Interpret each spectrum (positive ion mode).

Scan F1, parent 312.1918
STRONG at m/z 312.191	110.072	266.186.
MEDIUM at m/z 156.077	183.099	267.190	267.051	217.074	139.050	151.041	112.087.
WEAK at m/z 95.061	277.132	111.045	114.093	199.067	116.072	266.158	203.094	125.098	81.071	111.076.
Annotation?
C15H26N3O4+; most likely C15H25N3O4 as [M+H]+. No structure assigned. Retention 1.0 min.
Peak assignments: 312.191: C15H26N3O4+ (precursor); 266.186: C14H24N3O2+ (loss of CH2O2); 156.077: C6H10N3O2+; 139.050: C6H7N2O2+; 112.087: C5H10N3+; 110.072: C5H8N3+; 95.061: C5H7N2+

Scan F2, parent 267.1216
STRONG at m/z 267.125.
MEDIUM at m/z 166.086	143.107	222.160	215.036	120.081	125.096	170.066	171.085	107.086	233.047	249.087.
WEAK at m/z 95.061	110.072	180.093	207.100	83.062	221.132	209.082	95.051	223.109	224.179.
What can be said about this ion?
Mass differences fit C2H4O2 to 207.100. By mass alone: 120.081 C8H10N+, 107.086 C8H11+, 95.061 C5H7N2+. Retention 1.0 min.

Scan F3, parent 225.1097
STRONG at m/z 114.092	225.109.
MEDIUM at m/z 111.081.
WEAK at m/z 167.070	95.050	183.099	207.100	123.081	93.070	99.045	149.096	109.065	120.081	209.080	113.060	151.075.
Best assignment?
Tentative composition C10H18NaO4+. Some main peaks are unassigned, so the spectrum may be mixed. Retention 1.0 min.

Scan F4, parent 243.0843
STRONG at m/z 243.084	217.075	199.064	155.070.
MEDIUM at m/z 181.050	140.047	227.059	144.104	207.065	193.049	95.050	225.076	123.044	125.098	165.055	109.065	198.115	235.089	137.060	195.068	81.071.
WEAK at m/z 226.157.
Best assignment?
The ion is C9H16NaO6+. This ion alone may not settle the call. Retention 1.0 min.

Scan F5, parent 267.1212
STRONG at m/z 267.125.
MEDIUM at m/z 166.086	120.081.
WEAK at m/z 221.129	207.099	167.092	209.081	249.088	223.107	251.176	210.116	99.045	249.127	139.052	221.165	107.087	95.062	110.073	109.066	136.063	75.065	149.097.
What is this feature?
By mass alone: 120.081 C8H10N+, 99.045 C5H7O2+. Retention 1.1 min.

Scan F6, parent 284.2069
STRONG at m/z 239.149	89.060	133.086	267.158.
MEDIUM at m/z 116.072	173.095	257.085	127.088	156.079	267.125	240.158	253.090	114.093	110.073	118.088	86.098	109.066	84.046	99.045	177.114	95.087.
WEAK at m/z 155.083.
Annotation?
C12H30NO6+; most likely C12H26O6 as [M+NH4]+. No structure assigned. A better scan would help confirm this. Retention 1.1 min.
Peak assignments: 239.149: C10H23O6+ (loss of C2H7N); 133.086: C6H13O3+; 95.087: C7H11+; 89.060: C4H9O2+
Possible structures for C12H26O6 [M+NH4]+ (probability): 3,6,9,12,15-Pentaoxaheptadecan-1-ol, CCOCCOCCOCCOCCOCCO (0.49); none of these (0.51)

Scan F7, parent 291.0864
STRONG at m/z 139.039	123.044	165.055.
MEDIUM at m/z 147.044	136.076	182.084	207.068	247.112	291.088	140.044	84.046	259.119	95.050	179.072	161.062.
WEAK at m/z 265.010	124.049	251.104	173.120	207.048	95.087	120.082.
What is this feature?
[M+H]+ of C15H14O6; best candidate, uncertain: epicatechin, Oc1cc(O)c2c(c1)OC(c1ccc(O)c(O)c1)C(O)C2. A better scan would help confirm this. Retention 1.1 min.
Peak assignments: 291.088: C15H15O6+ (precursor); 165.055: C9H9O3+; 147.044: C9H7O2+; 139.039: C7H7O3+; 123.044: C7H7O2+
Possible structures for C15H14O6 [M+H]+ (probability): epicatechin, Oc1cc(O)c2c(c1)OC(c1ccc(O)c(O)c1)C(O)C2 (0.57); Oc1cc(O)c(CC2OC2c2ccc(O)c(O)c2)c(O)c1 (0.03); 2-(2,3-dihydroxyphenyl)-3,4-dihydro-2H-chromene-3,5,7-triol, Oc1cc(O)c2c(c1)OC(c1cccc(O)c1O)C(O)C2 (0.03); none of these (0.37)

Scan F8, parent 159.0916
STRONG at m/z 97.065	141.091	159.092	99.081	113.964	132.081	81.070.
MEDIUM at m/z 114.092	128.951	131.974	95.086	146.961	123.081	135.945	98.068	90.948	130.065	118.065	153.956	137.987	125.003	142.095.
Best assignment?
The ion is C10H11N2+. A better scan would help confirm this. Some main peaks are unassigned, so the spectrum may be mixed. Retention 1.1 min.

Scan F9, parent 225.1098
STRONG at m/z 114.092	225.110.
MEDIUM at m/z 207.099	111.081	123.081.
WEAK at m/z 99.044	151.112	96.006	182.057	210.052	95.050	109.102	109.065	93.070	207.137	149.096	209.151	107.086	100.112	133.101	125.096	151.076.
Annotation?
Tentative composition C10H18NaO4+. Some main peaks are unassigned, so the spectrum may be mixed. Retention 1.1 min.

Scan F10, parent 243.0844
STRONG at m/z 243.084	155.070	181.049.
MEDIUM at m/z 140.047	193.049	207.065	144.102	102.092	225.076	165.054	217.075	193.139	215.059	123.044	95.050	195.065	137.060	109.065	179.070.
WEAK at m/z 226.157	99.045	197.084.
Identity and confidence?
By mass alone: 99.045 C5H7O2+. Retention 1.1 min.

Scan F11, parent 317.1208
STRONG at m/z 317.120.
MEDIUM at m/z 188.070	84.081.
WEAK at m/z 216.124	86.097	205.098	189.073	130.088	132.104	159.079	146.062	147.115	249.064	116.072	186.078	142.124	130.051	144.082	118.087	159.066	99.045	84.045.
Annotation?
By mass alone: 99.045 C5H7O2+, 86.097 C5H12N+, 84.081 C5H10N+, 84.045 C4H6NO+. Retention 1.1 min.

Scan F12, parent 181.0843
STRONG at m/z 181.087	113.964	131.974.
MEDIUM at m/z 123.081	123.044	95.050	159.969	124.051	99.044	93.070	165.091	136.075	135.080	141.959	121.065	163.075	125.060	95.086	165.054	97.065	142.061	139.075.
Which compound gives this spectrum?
Mass differences fit H2O to 163.075, C2H2O to 139.075. By mass alone: 142.061 C5H8N3O2+, 125.060 C7H9O2+, 123.044 C7H7O2+, 121.065 C8H9O+, 99.044 C5H7O2+, 97.065 C6H9O+, 95.086 C7H11+, 93.070 C7H9+. Retention 1.1 min.

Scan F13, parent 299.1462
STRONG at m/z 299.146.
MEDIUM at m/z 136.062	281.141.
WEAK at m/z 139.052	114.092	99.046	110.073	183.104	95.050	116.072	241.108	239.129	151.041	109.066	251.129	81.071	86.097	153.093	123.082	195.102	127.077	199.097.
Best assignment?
By mass alone: 136.062 C5H6N5+, 86.097 C5H12N+. Retention 1.2 min.

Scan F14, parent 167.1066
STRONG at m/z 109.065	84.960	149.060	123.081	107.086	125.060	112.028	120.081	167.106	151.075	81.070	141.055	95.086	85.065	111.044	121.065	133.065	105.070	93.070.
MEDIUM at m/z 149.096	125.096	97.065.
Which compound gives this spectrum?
Mass differences fit C3H6 to 125.060, C2H6O to 121.065, C4H8 to 111.044, C2H4O2 to 107.086. By mass alone: 125.060 C7H9O2+, 121.065 C8H9O+, 120.081 C8H10N+, 111.044 C6H7O2+, 109.065 C7H9O+, 107.086 C8H11+, 105.070 C8H9+, 97.065 C6H9O+, 95.086 C7H11+, 93.070 C7H9+, 85.065 C5H9O+, 81.070 C6H9+. Retention 1.2 min.

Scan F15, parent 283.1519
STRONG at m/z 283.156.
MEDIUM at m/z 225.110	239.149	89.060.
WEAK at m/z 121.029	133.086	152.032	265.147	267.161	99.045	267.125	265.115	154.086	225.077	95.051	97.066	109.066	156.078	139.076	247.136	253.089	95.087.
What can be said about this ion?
By mass alone: 89.060 C4H9O2+. Retention 1.2 min.

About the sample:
Listed for the study as a whole: Homo sapiens, environmental samples
MS platform: Orbitrap (Q-Exactive)
Study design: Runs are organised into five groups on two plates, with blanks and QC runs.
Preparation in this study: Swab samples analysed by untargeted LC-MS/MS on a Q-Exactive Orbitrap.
Material: swab
